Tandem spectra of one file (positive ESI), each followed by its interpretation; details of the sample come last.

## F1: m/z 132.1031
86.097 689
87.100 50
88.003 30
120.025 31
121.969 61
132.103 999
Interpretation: [M+H]+ of C6H13NO2; a weak lead is Leucine, CC(C)CC(N)C(=O)O or something close to it. A better scan would help confirm this. Confidence 0.59. RT 13.0 min.
Possible structures for C6H13NO2 [M+H]+ (probability): Leucine, CC(C)CC(N)C(=O)O 0.59 | Isoleucine, CCC(C)C(N)C(=O)O 0.05 | something else 0.36
Peak formulas, by exact mass: 132.103 C6H14NO2+ (precursor) | 86.097 C5H12N+ loss of CH2O2

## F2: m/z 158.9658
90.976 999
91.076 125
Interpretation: Likely salt cluster ion: C2H2O4Na3+. Confidence 0.97. RT 13.3 min.

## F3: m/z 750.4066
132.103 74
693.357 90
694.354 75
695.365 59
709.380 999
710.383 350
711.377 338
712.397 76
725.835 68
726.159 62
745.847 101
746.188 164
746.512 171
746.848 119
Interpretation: Ranked ion formulas (unconfirmed): C39H60NO13+ 0.09. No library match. RT 13.8 min.

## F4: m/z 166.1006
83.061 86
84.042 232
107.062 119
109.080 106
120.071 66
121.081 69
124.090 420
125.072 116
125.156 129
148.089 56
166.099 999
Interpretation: Losses from the precursor: H2O to 148.089, C2H2O to 124.090. No formula scored well. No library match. RT 14.4 min.

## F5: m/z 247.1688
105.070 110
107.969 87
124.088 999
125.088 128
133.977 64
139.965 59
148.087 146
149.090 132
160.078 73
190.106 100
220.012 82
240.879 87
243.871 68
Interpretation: Ion formula probably C12H19N6+. A better scan would help confirm this. Confidence 0.83. RT 13.1 min.
Peak formulas, by exact mass: 148.087 C8H10N3+ loss of C4H9N3 | 124.088 C6H10N3+ loss of C6H9N3 | 105.070 C8H9+ loss of C4H10N6

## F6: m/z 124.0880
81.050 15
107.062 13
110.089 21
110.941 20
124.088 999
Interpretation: Ion formula probably C6H10N3+. A better scan would help confirm this. RT 13.9 min.

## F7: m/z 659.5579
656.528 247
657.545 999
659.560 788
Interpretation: Ion formula probably C42H75O5+. A better scan would help confirm this. RT 13.4 min.

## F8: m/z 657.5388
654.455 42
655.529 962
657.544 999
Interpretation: Ion formula probably C40H74NaO5+. A better scan would help confirm this. RT 13.0 min.

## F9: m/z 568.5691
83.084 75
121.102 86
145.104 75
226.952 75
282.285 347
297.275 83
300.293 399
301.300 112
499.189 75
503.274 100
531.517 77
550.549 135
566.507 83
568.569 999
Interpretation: Ion formula probably C36H74NO3+. A better scan would help confirm this. RT 14.2 min.

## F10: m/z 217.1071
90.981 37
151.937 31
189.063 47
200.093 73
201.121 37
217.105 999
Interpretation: Likely inorganic or metal-containing ion. A better scan would help confirm this. Confidence 0.73. RT 13.0 min.

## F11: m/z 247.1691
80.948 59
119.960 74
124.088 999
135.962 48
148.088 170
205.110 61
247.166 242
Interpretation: Ion formula probably C16H23O2+. Confidence 0.54. RT 12.5 min.

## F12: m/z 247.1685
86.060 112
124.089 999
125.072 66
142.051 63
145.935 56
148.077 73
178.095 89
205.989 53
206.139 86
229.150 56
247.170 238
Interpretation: Ion formula probably C12H19N6+. A better scan would help confirm this. Some main peaks are unassigned, so the spectrum may be mixed. RT 14.2 min.

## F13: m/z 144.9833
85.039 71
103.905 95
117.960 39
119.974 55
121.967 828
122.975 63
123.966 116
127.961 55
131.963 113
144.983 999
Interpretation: Likely inorganic or metal-containing ion. Confidence 0.80. RT 13.4 min.

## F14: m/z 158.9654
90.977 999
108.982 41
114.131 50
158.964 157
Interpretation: Likely salt cluster ion: C2H2O4Na3+. A better scan would help confirm this. Confidence 0.95. RT 14.4 min.

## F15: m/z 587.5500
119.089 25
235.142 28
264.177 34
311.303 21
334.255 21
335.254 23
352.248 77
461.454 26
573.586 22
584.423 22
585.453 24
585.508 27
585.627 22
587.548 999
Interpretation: The ion is C36H72N2NaO2+. Another ion of the same compound would help confirm this. RT 13.4 min.

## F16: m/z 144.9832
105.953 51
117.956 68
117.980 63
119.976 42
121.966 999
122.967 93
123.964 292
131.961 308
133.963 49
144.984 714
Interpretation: Likely inorganic or metal-containing ion. Confidence 0.80. RT 14.0 min.

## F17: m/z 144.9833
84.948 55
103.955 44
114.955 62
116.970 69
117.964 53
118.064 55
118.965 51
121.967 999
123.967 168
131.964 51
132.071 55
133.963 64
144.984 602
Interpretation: Likely inorganic or metal-containing ion. Confidence 0.80. RT 12.9 min.

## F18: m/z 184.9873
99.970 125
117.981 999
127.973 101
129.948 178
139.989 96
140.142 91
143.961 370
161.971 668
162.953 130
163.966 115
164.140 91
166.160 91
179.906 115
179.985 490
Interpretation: Likely inorganic or metal-containing ion. Confidence 0.80. RT 14.0 min.

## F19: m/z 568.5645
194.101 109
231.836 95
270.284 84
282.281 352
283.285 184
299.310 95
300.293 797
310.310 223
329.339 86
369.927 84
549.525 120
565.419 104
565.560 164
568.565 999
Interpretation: The ion is C36H74NO3+. A better scan would help confirm this. RT 13.6 min.

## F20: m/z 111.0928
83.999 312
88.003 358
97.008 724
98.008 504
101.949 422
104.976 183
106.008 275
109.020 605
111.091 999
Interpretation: Ion formula probably C6H11N2+. A better scan would help confirm this. Some main peaks are unassigned, so the spectrum may be mixed. RT 13.3 min.

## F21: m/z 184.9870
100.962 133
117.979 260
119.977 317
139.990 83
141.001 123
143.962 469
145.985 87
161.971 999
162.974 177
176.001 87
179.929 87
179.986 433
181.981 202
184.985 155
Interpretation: Likely inorganic or metal-containing ion. A better scan would help confirm this. Confidence 0.77. RT 13.5 min.

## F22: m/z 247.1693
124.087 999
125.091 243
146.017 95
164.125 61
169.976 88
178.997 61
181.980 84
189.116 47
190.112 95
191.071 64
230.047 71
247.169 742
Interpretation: Ion formula probably C12H19N6+. A better scan would help confirm this. Confidence 0.88. RT 14.5 min.
Peak formulas, by exact mass: 247.169 C12H19N6+ (precursor) | 124.087 C6H10N3+ loss of C6H9N3

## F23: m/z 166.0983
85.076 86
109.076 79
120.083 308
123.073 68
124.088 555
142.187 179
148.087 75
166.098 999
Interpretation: Ion formula probably C8H12N3O+. A better scan would help confirm this. RT 12.8 min.

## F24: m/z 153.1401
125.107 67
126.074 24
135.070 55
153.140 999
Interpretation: Ion formula probably C9H17N2+. A better scan would help confirm this. RT 14.0 min.

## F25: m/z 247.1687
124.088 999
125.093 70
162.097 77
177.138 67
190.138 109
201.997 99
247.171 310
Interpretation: Ion formula probably C12H19N6+. A better scan would help confirm this. Confidence 0.83. RT 13.6 min.
Peak formulas, by exact mass: 124.088 C6H10N3+ loss of C6H9N3

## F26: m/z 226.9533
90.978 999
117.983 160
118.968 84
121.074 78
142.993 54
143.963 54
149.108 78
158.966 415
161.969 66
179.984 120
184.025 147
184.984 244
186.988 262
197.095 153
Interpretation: Likely inorganic or metal-containing ion. A better scan would help confirm this. Confidence 0.78. RT 14.1 min.

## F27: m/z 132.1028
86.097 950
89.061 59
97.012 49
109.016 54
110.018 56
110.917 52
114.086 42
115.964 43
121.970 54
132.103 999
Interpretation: [M+H]+ of C6H13NO2; a weak lead is Leucine, CC(C)CC(N)C(=O)O or something close to it. Likely class: Carboxylic acids and derivatives. A better scan would help confirm this. Confidence 0.64. RT 13.6 min.
Possible structures for C6H13NO2 [M+H]+ (probability): Leucine, CC(C)CC(N)C(=O)O 0.64 | Isoleucine, CCC(C)C(N)C(=O)O 0.05 | something else 0.31
Peak formulas, by exact mass: 132.103 C6H14NO2+ (precursor) | 89.061 C4H9O2+ loss of C2H5N | 86.097 C5H12N+ loss of CH2O2

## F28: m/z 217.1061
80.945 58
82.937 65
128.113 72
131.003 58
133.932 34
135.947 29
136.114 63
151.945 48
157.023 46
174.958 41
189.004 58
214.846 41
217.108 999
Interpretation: Likely inorganic or metal-containing ion. A better scan would help confirm this. Confidence 0.73. RT 13.5 min.

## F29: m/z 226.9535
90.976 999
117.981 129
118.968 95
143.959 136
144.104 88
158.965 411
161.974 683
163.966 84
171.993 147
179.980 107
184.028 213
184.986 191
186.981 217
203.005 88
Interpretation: Likely inorganic or metal-containing ion. A better scan would help confirm this. Confidence 0.73. RT 13.5 min.

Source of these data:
Instrument: maXis
Run type: blank
Title: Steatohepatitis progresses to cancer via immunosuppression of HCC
